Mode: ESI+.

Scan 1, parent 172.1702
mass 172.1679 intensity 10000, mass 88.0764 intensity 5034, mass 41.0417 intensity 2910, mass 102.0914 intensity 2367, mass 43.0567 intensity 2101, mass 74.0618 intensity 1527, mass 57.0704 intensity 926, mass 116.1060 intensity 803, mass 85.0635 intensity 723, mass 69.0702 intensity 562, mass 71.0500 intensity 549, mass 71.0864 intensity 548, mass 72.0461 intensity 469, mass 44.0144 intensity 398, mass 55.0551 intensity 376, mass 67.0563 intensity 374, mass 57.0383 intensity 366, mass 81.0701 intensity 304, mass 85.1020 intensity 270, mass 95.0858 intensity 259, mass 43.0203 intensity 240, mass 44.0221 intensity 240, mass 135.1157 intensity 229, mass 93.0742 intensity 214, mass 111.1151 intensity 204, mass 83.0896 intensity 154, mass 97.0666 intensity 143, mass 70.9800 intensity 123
Low-mass fragments fit 88.0764 C4H10NO+, 85.1020 C6H13+, 71.0864 C5H11+, 71.0500 C4H7O+, 69.0702 C5H9+, 57.0704 C4H9+, 55.0551 C4H7+. RT = 365 s

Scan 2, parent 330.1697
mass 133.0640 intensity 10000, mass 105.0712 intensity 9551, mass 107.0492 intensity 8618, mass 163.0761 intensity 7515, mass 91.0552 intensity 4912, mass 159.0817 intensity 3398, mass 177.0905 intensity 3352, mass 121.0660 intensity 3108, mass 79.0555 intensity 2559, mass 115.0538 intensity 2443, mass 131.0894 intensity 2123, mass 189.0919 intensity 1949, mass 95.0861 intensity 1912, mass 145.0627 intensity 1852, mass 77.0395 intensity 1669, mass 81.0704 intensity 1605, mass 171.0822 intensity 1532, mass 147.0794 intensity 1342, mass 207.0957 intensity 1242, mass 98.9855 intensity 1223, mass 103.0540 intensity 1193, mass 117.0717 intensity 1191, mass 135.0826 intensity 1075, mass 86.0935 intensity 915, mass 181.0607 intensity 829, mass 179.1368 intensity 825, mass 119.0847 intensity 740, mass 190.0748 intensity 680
Tentatively c1cc(OCC2CO2)ccc1Cc1ccc(OCC2CO2)cc1 or a related isomer (C19H20O4, [M+NH4]+). Confidence 0.56. RT = 352 s.
Structure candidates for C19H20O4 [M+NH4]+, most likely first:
- c1cc(OCC2CO2)ccc1Cc1ccc(OCC2CO2)cc1 (0.30)
- c1ccc(OCC2CO2)c(Cc2ccccc2OCC2CO2)c1 (0.12)
- c1ccc(OCC2CO2)c(Cc2ccc(OCC3CO3)cc2)c1 (0.07)
- not listed (0.51)
Peak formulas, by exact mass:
- 189.0919 C12H13O2+ loss of C7H11NO2
- 177.0905 C11H13O2+ loss of C8H11NO2
- 171.0822 C12H11O+ loss of C7H13NO3
- 163.0761 C10H11O2+ loss of C9H13NO2
- 159.0817 C11H11O+ loss of C8H13NO3
- 133.0640 C9H9O+ loss of C10H15NO3
- 121.0660 C8H9O+
- 119.0847 C9H11+
- 115.0538 C9H7+
- 107.0492 C7H7O+
- 105.0712 C8H9+
- 103.0540 C8H7+
- 95.0861 C7H11+
- 91.0552 C7H7+
- 81.0704 C6H9+
- 79.0555 C6H7+
- 77.0395 C6H5+

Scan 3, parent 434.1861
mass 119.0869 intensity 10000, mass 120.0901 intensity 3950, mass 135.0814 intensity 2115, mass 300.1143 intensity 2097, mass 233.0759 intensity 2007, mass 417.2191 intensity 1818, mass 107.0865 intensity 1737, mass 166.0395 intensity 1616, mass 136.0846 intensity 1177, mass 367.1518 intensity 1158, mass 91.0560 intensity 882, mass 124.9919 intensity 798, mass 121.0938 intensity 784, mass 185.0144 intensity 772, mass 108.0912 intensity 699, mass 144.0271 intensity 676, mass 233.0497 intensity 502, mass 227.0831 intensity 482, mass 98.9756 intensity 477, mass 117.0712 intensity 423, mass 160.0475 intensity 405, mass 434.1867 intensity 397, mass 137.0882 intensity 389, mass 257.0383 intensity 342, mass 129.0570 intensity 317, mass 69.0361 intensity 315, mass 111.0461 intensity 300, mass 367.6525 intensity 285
Low-mass fragments fit 135.0814 C9H11O+, 119.0869 C9H11+, 107.0865 C8H11+. RT = 360 s

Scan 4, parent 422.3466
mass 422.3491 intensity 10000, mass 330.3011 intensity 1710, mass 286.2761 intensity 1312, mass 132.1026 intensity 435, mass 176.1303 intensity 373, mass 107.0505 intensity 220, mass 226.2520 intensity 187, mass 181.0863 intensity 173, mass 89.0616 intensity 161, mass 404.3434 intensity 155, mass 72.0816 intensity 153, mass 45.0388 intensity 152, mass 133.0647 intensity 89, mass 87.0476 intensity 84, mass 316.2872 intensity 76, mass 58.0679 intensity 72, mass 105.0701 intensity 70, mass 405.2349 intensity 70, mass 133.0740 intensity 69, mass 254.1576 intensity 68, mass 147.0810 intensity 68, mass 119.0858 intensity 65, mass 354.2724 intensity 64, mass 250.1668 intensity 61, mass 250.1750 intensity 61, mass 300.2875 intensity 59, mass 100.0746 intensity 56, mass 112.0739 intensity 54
C22H48NO6+; most likely C22H48NO6 as [M]+. No structure assigned. Confidence 0.79. RT = 350 s.
Structure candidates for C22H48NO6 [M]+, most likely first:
- CCCCCCCCCCCC[N+](CCOCCO)(CC(O)CO)CC(O)CO (in silico) (0.09)
- CCCCCCCCCCCC[N+](CCOCO)(CCOCO)CCOCCO (in silico) (0.03)
- not listed (0.88)
Peak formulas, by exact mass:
- 422.3491 precursor
- 330.3011 C19H40NO3+ loss of C3H8O3
- 316.2872 C18H38NO3+ loss of C4H10O3
- 286.2761 C17H36NO2+ loss of C5H12O4
- 226.2520 C15H32N+ loss of C7H16O6
- 181.0863 C10H13O3+
- 133.0647 C9H9O+
- 132.1026 C6H14NO2+
- 107.0505 C7H7O+
- 105.0701 C8H9+
- 72.0816 C4H10N+

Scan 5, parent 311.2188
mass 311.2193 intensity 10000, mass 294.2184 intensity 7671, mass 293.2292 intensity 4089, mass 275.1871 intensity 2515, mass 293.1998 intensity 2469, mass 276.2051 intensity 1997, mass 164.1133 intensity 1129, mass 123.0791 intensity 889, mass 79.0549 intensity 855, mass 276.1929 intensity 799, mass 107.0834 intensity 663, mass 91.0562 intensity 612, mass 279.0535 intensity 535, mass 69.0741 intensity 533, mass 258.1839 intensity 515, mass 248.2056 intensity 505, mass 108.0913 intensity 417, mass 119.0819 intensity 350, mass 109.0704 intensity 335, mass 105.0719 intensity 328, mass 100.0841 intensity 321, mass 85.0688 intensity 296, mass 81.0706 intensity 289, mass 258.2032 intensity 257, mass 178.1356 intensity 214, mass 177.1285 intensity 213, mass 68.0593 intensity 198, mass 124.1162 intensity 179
C16H32NaO4+; most likely C16H32O4 as [M+Na]+. No structure assigned. This ion alone may not settle the call. Confidence 0.81. RT = 363 s.
Peak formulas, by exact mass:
- 311.2193 precursor
- 123.0791 C6H12NaO+ loss of C10H20O3
- 79.0549 C6H7+

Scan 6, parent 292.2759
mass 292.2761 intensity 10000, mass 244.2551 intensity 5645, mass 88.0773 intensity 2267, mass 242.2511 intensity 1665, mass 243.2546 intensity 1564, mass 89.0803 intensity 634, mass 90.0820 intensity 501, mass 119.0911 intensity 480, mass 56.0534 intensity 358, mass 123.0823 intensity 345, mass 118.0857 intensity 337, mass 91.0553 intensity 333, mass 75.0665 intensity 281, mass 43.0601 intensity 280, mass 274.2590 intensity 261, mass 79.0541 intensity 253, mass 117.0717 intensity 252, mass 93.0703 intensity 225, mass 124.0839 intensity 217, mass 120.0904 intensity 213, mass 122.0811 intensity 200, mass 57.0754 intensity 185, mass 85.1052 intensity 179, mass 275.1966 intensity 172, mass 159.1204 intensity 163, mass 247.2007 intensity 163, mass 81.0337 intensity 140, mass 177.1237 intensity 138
Low-mass fragments fit 91.0553 C7H7+. RT = 355 s

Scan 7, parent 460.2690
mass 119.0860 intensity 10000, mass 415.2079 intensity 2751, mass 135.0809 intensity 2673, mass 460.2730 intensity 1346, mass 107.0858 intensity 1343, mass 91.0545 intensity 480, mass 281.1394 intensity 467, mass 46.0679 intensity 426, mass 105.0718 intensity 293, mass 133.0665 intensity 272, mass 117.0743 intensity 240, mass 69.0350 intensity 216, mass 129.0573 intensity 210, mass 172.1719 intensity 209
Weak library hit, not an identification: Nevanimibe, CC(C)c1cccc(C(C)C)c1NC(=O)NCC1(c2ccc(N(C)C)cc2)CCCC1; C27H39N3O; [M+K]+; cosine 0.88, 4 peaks. Low-mass fragments fit 119.0860 C9H11+, 107.0858 C8H11+. RT = 363 s

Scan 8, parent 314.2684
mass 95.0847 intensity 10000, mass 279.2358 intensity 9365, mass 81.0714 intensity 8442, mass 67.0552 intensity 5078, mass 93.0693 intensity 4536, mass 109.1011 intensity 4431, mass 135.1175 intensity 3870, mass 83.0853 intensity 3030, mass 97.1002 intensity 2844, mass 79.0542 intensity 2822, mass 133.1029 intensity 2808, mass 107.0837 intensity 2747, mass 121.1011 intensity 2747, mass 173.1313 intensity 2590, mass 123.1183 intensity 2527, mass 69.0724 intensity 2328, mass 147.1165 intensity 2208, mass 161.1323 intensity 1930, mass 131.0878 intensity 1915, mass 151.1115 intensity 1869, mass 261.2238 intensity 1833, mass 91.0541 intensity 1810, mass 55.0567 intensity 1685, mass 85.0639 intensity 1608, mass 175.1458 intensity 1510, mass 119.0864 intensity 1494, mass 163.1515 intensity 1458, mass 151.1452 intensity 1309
C18H36NO3+; most likely C18H32O3 as [M+NH4]+. No structure assigned. Confidence 0.94. RT = 356 s.
Peak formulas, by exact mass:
- 261.2238 C18H29O+ loss of 2 H2O + NH3
- 161.1323 C12H17+ loss of C6H19NO3
- 151.1115 C10H15O+ loss of C8H21NO2
- 147.1165 C11H15+ loss of C7H21NO3
- 135.1175 C10H15+ loss of C8H21NO3
- 123.1183 C9H15+ loss of C9H21NO3
- 121.1011 C9H13+ loss of C9H23NO3
- 119.0864 C9H11+ loss of C9H25NO3
- 109.1011 C8H13+
- 97.1002 C7H13+
- 95.0847 C7H11+
- 93.0693 C7H9+
- 91.0541 C7H7+
- 85.0639 C5H9O+
- 83.0853 C6H11+
- 79.0542 C6H7+
- 67.0552 C5H7+

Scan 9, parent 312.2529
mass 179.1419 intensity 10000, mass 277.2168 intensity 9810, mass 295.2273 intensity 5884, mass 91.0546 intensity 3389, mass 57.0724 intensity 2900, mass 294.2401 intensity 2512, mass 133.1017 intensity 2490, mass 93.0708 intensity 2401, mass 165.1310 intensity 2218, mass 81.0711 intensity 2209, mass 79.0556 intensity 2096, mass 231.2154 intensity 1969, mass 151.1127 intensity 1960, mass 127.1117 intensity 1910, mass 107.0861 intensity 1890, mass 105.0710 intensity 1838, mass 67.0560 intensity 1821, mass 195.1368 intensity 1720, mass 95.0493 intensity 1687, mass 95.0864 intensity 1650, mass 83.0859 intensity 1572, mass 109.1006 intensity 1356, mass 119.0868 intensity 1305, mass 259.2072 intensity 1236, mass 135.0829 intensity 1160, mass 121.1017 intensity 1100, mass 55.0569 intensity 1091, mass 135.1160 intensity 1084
Composition C18H34NO3+; not identified further. Confidence 1.00. RT = 356 s.
Peak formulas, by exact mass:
- 295.2273 C18H31O3+ loss of NH3
- 277.2168 C18H29O2+ loss of H2O + NH3
- 259.2072 C18H27O+ loss of 2 H2O + NH3
- 151.1127 C10H15O+ loss of C8H19NO2
- 135.1160 C10H15+ loss of C8H19NO3
- 133.1017 C10H13+ loss of C8H21NO3
- 127.1117 C8H15O+ loss of C10H19NO2
- 121.1017 C9H13+ loss of C9H21NO3
- 119.0868 C9H11+ loss of C9H23NO3
- 109.1006 C8H13+
- 107.0861 C8H11+
- 105.0710 C8H9+
- 95.0864 C7H11+
- 95.0493 C6H7O+
- 93.0708 C7H9+
- 91.0546 C7H7+
- 83.0859 C6H11+
- 81.0711 C6H9+
- 79.0556 C6H7+

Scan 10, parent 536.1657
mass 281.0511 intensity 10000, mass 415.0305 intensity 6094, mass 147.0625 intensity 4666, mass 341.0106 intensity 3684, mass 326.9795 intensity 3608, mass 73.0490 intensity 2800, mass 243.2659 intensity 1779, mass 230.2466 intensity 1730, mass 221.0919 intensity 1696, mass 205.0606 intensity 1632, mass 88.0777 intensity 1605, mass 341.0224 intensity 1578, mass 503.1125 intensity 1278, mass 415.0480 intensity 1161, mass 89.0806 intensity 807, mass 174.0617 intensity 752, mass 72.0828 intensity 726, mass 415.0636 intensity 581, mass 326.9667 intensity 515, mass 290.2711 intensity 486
Reads as siloxane background ion. A better scan would help confirm this. Confidence 0.93. RT = 354 s

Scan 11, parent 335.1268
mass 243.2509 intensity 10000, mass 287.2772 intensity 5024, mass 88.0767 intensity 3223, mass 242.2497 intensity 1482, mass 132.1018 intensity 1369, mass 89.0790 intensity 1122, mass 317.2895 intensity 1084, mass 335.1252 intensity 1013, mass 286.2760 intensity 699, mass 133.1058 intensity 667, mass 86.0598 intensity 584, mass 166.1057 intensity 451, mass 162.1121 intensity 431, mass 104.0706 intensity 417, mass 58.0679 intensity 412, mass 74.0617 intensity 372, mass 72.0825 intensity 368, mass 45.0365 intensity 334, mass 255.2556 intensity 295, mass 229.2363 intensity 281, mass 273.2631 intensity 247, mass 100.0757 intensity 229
Composition C19H20NaO4+; not identified further. This ion alone may not settle the call. RT = 354 s

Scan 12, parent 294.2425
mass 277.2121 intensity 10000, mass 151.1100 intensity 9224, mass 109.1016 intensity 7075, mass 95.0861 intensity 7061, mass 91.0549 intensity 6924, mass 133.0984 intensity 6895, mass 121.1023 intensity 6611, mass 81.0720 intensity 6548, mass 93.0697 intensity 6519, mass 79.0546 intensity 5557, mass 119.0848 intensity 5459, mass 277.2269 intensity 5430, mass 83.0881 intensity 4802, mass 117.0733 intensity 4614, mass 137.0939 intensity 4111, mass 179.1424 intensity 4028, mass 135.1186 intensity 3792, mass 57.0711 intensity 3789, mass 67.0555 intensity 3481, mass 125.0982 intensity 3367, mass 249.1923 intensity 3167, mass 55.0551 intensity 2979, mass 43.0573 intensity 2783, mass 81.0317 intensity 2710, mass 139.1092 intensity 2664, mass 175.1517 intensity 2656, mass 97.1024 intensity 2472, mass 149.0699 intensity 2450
Tentative composition C18H32NO2+. RT = 353 s

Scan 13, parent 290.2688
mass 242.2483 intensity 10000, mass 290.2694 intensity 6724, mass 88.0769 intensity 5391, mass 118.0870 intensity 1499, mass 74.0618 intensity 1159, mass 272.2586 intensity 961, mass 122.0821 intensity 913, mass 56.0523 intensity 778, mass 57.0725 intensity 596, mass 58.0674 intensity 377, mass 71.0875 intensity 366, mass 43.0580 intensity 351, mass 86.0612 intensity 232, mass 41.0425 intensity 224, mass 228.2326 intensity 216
Tentatively N,N-bis(2-hydroxyethyl)dodecan-1-amine oxide, CCCCCCCCCCCC[N+]([O-])(CCO)CCO or a related isomer (C16H35NO3, [M+H]+). Confidence 0.51. RT = 355 s.
Structure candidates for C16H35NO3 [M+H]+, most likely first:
- N,N-bis(2-hydroxyethyl)dodecan-1-amine oxide, CCCCCCCCCCCC[N+]([O-])(CCO)CCO (0.51)
- not listed (0.49)
Peak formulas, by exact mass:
- 290.2694 precursor
- 272.2586 C16H34NO2+ loss of H2O
- 242.2483 C15H32NO+ loss of CH4O2
- 122.0821 C4H12NO3+ loss of C12H24
- 118.0870 C5H12NO2+ loss of C11H24O
- 88.0769 C4H10NO+

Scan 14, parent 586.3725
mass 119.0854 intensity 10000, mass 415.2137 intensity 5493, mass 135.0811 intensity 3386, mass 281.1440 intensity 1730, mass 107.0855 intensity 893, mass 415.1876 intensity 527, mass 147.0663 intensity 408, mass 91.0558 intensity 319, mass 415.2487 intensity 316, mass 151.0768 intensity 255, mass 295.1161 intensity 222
Low-mass fragments fit 119.0854 C9H11+, 107.0855 C8H11+. RT = 364 s

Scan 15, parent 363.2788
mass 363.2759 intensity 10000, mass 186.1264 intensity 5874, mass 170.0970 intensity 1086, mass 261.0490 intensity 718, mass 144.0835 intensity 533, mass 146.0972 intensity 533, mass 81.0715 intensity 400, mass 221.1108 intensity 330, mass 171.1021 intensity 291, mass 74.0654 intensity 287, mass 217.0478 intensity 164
Low-mass fragments fit 170.0970 C12H12N+, 146.0972 C10H12N+. RT = 350 s

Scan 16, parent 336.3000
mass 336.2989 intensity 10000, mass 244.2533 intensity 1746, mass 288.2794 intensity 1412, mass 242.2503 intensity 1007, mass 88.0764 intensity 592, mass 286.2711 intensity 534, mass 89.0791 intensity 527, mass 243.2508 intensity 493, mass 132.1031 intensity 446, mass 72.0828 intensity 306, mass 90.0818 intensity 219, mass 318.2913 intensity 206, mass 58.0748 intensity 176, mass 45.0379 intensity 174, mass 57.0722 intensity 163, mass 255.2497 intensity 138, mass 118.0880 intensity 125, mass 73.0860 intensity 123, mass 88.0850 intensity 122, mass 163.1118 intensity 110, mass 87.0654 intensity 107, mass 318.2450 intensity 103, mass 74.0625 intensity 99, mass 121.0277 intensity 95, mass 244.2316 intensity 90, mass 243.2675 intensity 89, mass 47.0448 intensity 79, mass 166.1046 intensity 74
Precursor loses H2O to 318.2913. Low-mass fragments fit 132.1031 C6H14NO2+, 88.0764 C4H10NO+. RT = 353 s

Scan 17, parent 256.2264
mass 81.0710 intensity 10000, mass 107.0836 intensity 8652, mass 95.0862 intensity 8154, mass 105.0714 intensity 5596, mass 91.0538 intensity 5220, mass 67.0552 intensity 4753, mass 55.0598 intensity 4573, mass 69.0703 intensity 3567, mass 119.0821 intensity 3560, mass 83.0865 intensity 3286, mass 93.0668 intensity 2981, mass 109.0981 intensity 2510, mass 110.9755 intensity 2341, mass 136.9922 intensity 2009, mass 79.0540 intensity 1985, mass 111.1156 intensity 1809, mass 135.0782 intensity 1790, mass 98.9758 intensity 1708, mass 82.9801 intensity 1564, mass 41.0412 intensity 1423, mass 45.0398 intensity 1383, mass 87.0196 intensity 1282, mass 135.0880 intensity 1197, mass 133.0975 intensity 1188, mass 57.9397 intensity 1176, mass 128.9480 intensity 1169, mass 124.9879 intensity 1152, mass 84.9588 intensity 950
Tentative composition C15H30NO2+. A better scan would help confirm this. RT = 363 s

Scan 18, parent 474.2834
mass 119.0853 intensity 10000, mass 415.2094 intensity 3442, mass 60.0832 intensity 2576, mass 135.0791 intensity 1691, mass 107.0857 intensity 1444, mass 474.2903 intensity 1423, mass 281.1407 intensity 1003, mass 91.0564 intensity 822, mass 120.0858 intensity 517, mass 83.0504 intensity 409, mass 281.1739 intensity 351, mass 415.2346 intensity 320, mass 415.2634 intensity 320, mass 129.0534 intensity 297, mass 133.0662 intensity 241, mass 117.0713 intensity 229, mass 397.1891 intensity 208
Precursor loses C3H9N to 415.2094. Low-mass fragments fit 107.0857 C8H11+. RT = 362 s

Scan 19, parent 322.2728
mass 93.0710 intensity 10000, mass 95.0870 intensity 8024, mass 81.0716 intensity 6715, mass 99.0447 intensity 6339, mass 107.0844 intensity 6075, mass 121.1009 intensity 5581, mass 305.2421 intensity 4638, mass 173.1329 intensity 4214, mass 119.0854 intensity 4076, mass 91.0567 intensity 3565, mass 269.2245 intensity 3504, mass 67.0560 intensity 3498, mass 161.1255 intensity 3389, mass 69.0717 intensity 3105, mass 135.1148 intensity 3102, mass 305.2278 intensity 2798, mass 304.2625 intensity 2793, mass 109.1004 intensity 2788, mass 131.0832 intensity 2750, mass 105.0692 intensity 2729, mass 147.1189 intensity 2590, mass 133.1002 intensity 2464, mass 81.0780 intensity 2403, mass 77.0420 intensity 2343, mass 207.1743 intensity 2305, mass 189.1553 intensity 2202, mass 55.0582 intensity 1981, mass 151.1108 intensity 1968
Precursor loses H2O to 304.2625. Low-mass fragments fit 119.0854 C9H11+, 95.0870 C7H11+, 93.0710 C7H9+. RT = 366 s

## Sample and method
Source given for the study: unidentified soil organisms
Instrument: TripleTOF 5600
Method: positive mode, TripleTOF 5600
Material: soil
Project: Nitrogen deposition soil samples
